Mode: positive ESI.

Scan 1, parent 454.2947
43.053 (15, C3H7+), 44.049 (100, C2H6N+), 57.033 (6, C3H5O+), 57.069 (29, C4H9+), 62.059 (9, C2H8NO+), 71.085 (26, C5H11+), 83.086 (6, C6H11+), 85.101 (10, C6H13+), 95.085 (8, C7H11+), 282.279 (11, C18H36NO+), 313.274 (10, C19H37O3+)
Interpretation: A weak lead: LPE 16:0, C21H44NO7P, [M+H]+. Confidence 0.61. Elutes at 7.2 min.

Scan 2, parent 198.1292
69.069 (23, C5H9+), 130.064 (40, C9H8N+ loss of C5H8), 155.074 (5), 168.079 (7, C12H10N+ loss of C2H6), 169.089 (3), 182.093 (3), 183.106 (8), 198.127 (100, precursor)
Interpretation: The ion is C14H16N+. A better scan would help confirm this. Confidence 0.94. Elutes at 7.2 min.

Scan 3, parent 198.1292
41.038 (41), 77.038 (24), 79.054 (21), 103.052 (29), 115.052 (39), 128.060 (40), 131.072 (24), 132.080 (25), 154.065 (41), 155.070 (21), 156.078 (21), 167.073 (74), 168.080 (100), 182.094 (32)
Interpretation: The ion is C14H16N+. A better scan would help confirm this. Elutes at 7.2 min.

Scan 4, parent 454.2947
43.054 (18, C3H7+), 44.049 (100, C2H6N+), 57.069 (35, C4H9+), 62.059 (11, C2H8NO+), 67.054 (8, C5H7+), 71.085 (20, C5H11+), 85.101 (12, C6H13+), 95.084 (8), 97.101 (6, C7H13+), 98.984 (5, H4O4P+), 282.278 (6, C18H36NO+), 313.273 (8, C19H37O3+)
Interpretation: A weak lead: LPE 16:0, C21H44NO7P, [M+H]+. Confidence 0.61. Elutes at 7.2 min.

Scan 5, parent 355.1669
91.053 (24, C7H7+), 120.080 (57, C8H10N+), 130.065 (72, C9H8N+), 148.075 (98, C9H10NO+), 159.068 (40, C10H9NO+•), 169.089 (74, C12H11N+•), 173.084 (60, C11H11NO+•), 174.091 (100, C11H12NO+), 184.112 (35, C13H14N+), 200.107 (49, C13H14NO+), 201.114 (28, C13H15NO+•), 215.131 (91, C14H17NO+•), 226.122 (23, C15H16NO+), 254.118 (52, C16H16NO2+)
Interpretation: Tentatively Asperorydine H, CNc1cccc2c1C(=O)C1C3C(O)=C(C(C)=O)C(=O)N3C(C)(C)C1C2 (C20H22N2O4, [M+H]+). Confidence 0.56. Elutes at 7.3 min.
Structure candidates for C20H22N2O4 [M+H]+, most likely first: 0.56 Asperorydine H, CNc1cccc2c1C(=O)C1C3C(O)=C(C(C)=O)C(=O)N3C(C)(C)C1C2 | 0.44 other

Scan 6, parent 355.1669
120.081 (65, C8H10N+), 130.065 (53, C9H8N+), 148.076 (91, C9H10NO+), 159.068 (32, C10H9NO+•), 169.089 (70, C12H11N+•), 173.084 (57, C11H11NO+•), 174.092 (100, C11H12NO+), 184.112 (37, C13H14N+), 200.107 (42, C13H14NO+), 201.114 (21, C13H15NO+•), 215.131 (84, C14H17NO+•), 226.123 (21, C15H16NO+), 254.118 (52, C16H16NO2+), 294.136 (23, C18H18N2O2+•)
Interpretation: Tentatively Asperorydine H, CNc1cccc2c1C(=O)C1C3C(O)=C(C(C)=O)C(=O)N3C(C)(C)C1C2 (C20H22N2O4, [M+H]+). Confidence 0.56. Elutes at 7.3 min.
Structure candidates for C20H22N2O4 [M+H]+, most likely first: 0.56 Asperorydine H, CNc1cccc2c1C(=O)C1C3C(O)=C(C(C)=O)C(=O)N3C(C)(C)C1C2 | 0.44 other

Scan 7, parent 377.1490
81.070 (55, C6H9+), 144.056 (54, C10H8O+•), 154.066 (62, C11H8N+), 159.067 (68, C10H9NO+•), 173.082 (95, C11H11NO+•), 174.091 (96, C11H12NO+), 179.996 (100), 196.111 (100, C14H14N+), 216.138 (59, C14H18NO+), 255.116 (37), 288.064 (31, C16H11NNaO3+ loss of C4H11NO), 291.079 (37), 293.128 (30, C18H17N2O2+ loss of C2H5NaO2), 304.121 (40, C19H16N2O2+•)
Interpretation: The ion is C20H22N2NaO4+. Another ion of the same compound would help confirm this. Confidence 0.97. Elutes at 7.3 min.

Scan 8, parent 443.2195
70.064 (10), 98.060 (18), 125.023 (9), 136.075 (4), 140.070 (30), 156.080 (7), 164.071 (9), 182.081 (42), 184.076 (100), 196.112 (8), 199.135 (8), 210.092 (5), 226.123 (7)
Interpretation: Candidate ion formulas, none certain: C24H31N2O6+ (91% of fragment height). The first would be C24H30N2O6 as [M+H]+. If C24H31N2O6+: fragment formulas: 226.123 C15H16NO+, 196.112 C14H14N+, 184.076 C12H10NO+, 182.081 C9H12NO3+, 164.071 C9H10NO2+, 156.080 C11H10N+, 140.070 C7H10NO2+, 136.075 C8H10NO+, 125.023 C6H5O3+, 98.060 C5H8NO+, 70.064 C4H8N+. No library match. Elutes at 7.3 min.

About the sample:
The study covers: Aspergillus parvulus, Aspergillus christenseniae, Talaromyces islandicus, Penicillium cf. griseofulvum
Mass spectrometer: 6545 Q-TOF LC/MS
Title: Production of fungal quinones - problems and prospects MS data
